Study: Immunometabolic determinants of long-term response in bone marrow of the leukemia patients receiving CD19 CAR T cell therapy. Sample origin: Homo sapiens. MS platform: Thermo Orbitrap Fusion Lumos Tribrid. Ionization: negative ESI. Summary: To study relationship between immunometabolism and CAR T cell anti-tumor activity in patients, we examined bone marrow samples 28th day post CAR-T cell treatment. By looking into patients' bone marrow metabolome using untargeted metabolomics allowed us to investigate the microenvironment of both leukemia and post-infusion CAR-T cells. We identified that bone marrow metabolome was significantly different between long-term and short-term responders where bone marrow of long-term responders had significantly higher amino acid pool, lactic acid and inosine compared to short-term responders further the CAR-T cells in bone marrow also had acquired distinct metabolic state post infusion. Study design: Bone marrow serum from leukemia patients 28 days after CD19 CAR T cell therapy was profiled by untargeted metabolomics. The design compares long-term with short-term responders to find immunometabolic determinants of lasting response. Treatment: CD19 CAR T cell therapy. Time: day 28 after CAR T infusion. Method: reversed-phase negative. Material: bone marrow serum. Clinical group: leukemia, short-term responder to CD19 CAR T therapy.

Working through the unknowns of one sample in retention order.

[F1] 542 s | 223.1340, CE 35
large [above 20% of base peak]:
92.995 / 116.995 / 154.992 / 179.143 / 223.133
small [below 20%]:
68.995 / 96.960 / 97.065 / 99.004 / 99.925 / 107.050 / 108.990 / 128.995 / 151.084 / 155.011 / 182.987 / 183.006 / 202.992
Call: Likely formula C13H20O3 ([M-H]-, ion C13H19O3-). Much of the strong signal is not assigned to this ion.

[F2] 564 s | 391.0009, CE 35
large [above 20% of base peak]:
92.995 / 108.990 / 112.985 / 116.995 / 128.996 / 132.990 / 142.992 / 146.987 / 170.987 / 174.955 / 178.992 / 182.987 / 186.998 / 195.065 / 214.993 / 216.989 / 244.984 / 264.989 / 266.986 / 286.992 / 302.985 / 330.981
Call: Formula: undetermined. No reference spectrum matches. The spectrum may be mixed.

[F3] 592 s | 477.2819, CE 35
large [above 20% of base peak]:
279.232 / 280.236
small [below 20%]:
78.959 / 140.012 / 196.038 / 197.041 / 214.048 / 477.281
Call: The ion is C23H43NO7P-. What was isolated is the M+1 isotope of that ion.

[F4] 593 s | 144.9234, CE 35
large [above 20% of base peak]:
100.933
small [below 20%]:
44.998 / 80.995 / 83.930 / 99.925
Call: Reads as inorganic or metal-containing ion.

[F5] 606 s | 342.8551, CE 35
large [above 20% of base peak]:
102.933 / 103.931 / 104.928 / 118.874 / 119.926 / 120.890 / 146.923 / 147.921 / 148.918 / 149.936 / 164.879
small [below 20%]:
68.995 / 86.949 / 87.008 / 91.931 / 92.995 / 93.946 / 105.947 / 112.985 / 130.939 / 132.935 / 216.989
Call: Reads as inorganic or metal-containing ion. The spectrum may be mixed.

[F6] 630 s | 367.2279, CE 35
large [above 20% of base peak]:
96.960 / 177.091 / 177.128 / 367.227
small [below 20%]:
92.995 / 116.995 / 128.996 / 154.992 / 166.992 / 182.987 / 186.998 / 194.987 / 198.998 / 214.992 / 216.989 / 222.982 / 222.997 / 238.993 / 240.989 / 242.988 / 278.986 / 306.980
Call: Ion formula probably C24H31O3-. The spectrum may be mixed.
Peaks:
- 177.091 = C11H13O2-
- 177.128 = C12H17O-
- 367.227 = C24H31O3- (precursor)

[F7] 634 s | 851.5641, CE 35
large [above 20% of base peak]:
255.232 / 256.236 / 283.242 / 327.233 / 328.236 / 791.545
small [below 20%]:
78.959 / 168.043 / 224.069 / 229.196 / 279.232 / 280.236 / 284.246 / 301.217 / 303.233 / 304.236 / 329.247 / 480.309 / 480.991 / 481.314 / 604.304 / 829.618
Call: Probably PC 38:6, C46H80NO8P, as [M+HCOO]-. What was isolated is the M+1 isotope of that ion.

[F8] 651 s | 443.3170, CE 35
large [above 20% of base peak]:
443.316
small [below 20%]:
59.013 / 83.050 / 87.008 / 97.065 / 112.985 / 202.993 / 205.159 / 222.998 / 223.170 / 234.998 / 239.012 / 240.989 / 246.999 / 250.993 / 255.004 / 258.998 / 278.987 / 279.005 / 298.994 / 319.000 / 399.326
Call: Ion formula probably C28H43O4-. The call may need more than this one scan.
